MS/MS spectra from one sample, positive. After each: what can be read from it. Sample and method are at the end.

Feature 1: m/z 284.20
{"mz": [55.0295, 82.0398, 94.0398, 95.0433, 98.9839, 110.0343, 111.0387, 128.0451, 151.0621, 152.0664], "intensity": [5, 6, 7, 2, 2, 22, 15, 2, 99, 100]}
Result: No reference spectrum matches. No confident formula. Small ions: 82.0398 C3H4N3+. Elutes at 481 s.

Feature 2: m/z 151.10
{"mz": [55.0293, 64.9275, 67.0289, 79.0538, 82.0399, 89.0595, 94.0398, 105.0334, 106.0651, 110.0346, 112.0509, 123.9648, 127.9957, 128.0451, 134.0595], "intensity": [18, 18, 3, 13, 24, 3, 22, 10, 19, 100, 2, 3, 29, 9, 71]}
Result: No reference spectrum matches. No confident formula. Small ions: 106.0651 C7H8N+, 55.0293 C2H3N2+. Elutes at 486 s.

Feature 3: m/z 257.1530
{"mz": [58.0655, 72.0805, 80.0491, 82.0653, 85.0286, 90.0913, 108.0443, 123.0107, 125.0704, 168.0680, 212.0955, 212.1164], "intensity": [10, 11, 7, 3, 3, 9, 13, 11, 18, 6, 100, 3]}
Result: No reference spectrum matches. No confident formula. Small ions: 90.0913 C4H12NO+, 80.0491 C5H6N+, 72.0805 C4H10N+, 58.0655 C3H8N+. Elutes at 487 s.

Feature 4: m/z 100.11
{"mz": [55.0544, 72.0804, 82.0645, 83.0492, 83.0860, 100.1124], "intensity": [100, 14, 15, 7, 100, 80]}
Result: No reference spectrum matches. No confident formula. Small ions: 72.0804 C4H10N+. Elutes at 497 s.

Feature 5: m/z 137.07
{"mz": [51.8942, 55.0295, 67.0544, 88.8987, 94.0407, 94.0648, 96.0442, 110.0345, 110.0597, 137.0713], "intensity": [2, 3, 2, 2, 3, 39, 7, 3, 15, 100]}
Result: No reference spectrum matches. No confident formula. Small ions: 110.0597 C6H8NO+, 96.0442 C5H6NO+, 94.0648 C6H8N+, 67.0544 C5H7+, 55.0295 C2H3N2+. Elutes at 499 s.

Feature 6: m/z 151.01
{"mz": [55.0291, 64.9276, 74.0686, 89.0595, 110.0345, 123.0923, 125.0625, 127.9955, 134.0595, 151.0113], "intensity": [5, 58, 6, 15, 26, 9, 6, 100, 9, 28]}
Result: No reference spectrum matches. No confident formula. Small ions: 55.0291 C2H3N2+. Elutes at 499 s.

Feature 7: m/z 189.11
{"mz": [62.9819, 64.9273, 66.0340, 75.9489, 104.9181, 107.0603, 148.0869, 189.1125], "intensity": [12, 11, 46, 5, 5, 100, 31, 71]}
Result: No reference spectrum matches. No confident formula. Small ions: 107.0603 C6H7N2+, 66.0340 C4H4N+. Elutes at 500 s.

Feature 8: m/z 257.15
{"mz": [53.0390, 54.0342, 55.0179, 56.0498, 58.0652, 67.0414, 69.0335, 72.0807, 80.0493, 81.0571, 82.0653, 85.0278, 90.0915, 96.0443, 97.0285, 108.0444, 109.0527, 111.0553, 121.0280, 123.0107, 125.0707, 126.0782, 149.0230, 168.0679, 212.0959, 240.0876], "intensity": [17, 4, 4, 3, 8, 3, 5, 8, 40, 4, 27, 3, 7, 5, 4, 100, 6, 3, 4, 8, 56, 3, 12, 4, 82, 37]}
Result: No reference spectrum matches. No confident formula. Small ions: 125.0707 C6H9N2O+, 108.0444 C6H6NO+, 90.0915 C4H12NO+, 82.0653 C5H8N+, 80.0493 C5H6N+, 72.0807 C4H10N+, 69.0335 C4H5O+, 58.0652 C3H8N+, 53.0390 C4H5+. Elutes at 504 s.

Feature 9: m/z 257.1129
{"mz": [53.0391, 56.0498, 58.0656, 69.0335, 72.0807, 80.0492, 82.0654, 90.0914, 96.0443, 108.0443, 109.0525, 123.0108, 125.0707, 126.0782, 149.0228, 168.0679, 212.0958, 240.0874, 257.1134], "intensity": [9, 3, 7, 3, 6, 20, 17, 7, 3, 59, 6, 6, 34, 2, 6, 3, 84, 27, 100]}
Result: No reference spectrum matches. No confident formula. Small ions: 125.0707 C6H9N2O+, 108.0443 C6H6NO+, 90.0914 C4H12NO+, 82.0654 C5H8N+, 80.0492 C5H6N+, 72.0807 C4H10N+, 58.0656 C3H8N+, 53.0391 C4H5+. Elutes at 507 s.

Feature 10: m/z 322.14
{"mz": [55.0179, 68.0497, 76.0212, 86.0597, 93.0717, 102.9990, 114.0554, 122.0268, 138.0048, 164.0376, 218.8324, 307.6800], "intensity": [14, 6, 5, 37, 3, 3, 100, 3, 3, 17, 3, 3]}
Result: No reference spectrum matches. No confident formula. Small ions: 114.0554 C5H8NO2+, 86.0597 C4H8NO+, 68.0497 C4H6N+, 55.0179 C3H3O+. Elutes at 509 s.

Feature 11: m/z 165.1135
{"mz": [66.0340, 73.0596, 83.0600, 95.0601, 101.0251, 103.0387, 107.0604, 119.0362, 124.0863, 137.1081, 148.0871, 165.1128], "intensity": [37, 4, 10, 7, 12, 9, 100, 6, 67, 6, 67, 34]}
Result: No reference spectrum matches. No confident formula. Small ions: 148.0871 C8H10N3+, 107.0604 C6H7N2+, 95.0601 C5H7N2+, 83.0600 C4H7N2+, 66.0340 C4H4N+. Elutes at 511 s.

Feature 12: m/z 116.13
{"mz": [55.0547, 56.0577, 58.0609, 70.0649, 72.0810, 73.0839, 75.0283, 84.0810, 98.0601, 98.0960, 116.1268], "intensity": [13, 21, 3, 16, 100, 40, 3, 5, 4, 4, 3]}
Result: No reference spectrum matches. No confident formula. Small ions: 72.0810 C4H10N+. Elutes at 514 s.

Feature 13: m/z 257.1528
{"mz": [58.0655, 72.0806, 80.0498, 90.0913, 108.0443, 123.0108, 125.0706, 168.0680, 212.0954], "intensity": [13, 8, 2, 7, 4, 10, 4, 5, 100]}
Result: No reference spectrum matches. No confident formula. Small ions: 90.0913 C4H12NO+, 72.0806 C4H10N+, 58.0655 C3H8N+. Elutes at 521 s.

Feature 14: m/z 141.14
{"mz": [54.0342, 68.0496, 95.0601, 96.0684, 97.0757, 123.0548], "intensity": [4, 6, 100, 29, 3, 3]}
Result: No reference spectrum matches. No confident formula. Small ions: 68.0496 C4H6N+. Elutes at 528 s.

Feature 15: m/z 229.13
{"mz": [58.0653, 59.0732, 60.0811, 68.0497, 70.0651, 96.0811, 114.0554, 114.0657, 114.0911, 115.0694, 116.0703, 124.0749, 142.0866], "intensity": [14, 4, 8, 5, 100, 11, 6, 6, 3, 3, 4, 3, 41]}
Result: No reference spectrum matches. No confident formula. Small ions: 142.0866 C7H12NO2+, 114.0554 C5H8NO2+, 96.0811 C6H10N+, 70.0651 C4H8N+, 68.0497 C4H6N+, 60.0811 C3H10N+, 58.0653 C3H8N+. Commonly read as 70.0651 (proline immonium), though other structures fit. Elutes at 532 s.

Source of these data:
Sample origin: Homo sapiens
Acquired on: Q Exactive
Smoking: NonSmoker
Method: pHILIC, Q Exactive, positive mode MS/MS
Clinical group: resistant hypertension patients
Extract: chloroform/methanol/water (1:3:1)
Material: urine
Study: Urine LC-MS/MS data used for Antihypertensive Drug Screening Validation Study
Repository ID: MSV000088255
